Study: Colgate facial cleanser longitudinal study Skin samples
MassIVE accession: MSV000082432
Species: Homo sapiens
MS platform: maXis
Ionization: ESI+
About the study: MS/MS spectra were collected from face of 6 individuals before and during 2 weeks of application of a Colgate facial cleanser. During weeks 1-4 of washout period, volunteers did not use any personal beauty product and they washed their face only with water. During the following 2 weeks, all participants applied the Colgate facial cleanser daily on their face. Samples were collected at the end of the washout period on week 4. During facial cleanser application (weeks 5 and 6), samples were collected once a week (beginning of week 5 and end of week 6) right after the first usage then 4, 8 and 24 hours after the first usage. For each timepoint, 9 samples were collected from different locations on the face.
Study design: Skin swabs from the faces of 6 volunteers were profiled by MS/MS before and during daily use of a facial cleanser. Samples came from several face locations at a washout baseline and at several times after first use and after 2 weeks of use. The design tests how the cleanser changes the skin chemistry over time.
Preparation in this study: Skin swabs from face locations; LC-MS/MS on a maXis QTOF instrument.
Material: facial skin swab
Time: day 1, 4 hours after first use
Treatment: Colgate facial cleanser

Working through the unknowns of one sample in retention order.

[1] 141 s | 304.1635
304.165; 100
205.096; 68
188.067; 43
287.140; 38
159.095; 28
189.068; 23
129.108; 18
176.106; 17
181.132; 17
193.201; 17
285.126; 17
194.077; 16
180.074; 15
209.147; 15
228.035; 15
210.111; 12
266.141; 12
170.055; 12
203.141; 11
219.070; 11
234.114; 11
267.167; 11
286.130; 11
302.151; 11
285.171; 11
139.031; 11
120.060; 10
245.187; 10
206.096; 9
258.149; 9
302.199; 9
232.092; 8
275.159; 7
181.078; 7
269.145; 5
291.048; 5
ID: Ion formula C16H22N3O3+; adduct and structure open. A better scan would help confirm this.

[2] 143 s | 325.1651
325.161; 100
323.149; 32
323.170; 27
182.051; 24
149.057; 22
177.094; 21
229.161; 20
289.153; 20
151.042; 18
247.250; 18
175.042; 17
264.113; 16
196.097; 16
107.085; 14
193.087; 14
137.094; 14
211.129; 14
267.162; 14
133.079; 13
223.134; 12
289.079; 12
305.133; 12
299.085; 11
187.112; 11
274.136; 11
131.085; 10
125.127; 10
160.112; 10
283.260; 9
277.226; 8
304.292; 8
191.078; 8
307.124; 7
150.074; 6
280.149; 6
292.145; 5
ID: Small ions: 160.112 C11H14N+, 107.085 C8H11+. Formula: undetermined. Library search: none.

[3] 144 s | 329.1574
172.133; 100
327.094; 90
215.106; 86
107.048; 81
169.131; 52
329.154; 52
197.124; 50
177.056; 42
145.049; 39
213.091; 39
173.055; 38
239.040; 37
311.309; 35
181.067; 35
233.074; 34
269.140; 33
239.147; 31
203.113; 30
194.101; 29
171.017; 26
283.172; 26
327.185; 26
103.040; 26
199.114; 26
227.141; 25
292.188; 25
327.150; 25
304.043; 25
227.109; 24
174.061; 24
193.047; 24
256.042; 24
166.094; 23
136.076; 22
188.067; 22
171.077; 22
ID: Best ion formula, uncertain: C16H25O7+. A better scan would help confirm this. Some main peaks are unassigned, so the spectrum may be mixed.

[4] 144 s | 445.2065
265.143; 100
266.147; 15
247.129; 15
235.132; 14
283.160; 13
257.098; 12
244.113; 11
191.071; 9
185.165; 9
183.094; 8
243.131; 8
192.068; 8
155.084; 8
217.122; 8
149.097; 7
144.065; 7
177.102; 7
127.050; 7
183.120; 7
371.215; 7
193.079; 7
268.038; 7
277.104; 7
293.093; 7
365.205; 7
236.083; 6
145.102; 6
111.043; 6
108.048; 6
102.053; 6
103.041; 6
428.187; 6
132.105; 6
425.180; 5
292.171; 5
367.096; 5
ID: C21H33O10+; most likely C21H32O10 as [M+H]+. No structure assigned.
Fragment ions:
m/z 265.143 C15H21O4+
m/z 235.132 C14H19O3+
m/z 217.122 C14H17O2+
m/z 191.071 C11H11O3+
m/z 155.084 C12H11+
m/z 149.097 C10H13O+
m/z 145.102 C11H13+
m/z 111.043 C6H7O2+
Possible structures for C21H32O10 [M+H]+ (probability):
dihydrophaseic acid 4-O-glucoside, CC(C=CC1(O)C2(C)COC1(C)CC(OC1OC(CO)C(O)C(O)C1O)C2)=CC(=O)O, p=20%
something else, p=80%

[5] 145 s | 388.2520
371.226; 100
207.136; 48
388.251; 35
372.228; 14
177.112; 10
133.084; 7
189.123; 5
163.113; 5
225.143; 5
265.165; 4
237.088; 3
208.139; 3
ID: [M+NH4]+ of C16H34O9, probably Octaethylene glycol, OCCOCCOCCOCCOCCOCCOCCOCCO. A better scan would help confirm this.
Fragment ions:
m/z 388.251 precursor
m/z 371.226 C16H35O9+ (loss of NH3)
m/z 207.136 C13H19O2+
m/z 177.112 C8H17O4+ (*CCOCCOCCOCCO)
m/z 163.113 C11H15O+
Possible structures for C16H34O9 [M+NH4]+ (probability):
Octaethylene glycol, OCCOCCOCCOCCOCCOCCOCCOCCO, p=83%
something else, p=17%

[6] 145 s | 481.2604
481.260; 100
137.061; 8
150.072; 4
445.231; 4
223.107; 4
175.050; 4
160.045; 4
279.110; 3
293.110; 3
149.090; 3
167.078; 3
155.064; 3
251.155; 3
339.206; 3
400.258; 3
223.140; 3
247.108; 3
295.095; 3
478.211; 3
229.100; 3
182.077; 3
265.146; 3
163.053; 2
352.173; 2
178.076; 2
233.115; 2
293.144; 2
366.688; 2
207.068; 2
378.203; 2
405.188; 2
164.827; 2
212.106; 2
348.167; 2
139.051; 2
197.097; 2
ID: Best ion formula, uncertain: C20H42NaO11+. This ion alone may not settle the call.

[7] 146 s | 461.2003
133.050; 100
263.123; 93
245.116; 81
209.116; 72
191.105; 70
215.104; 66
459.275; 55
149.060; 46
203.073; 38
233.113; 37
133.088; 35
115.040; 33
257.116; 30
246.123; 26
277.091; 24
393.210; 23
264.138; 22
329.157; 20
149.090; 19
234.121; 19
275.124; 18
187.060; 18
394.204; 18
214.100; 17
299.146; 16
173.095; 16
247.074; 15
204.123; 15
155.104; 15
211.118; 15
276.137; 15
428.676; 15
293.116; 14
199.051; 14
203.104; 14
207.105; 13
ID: Ion formula C21H33O11+; adduct and structure open.

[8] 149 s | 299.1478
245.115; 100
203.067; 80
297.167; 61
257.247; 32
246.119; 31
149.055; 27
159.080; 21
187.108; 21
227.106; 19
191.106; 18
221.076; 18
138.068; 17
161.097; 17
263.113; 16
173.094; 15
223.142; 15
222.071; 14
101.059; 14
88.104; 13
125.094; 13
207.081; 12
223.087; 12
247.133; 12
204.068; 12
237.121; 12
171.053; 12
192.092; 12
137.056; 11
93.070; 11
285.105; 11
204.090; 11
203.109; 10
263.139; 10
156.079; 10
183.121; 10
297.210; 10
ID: Best ion formula, uncertain: C15H23O6+. A better scan would help confirm this. Some main peaks are unassigned, so the spectrum may be mixed.
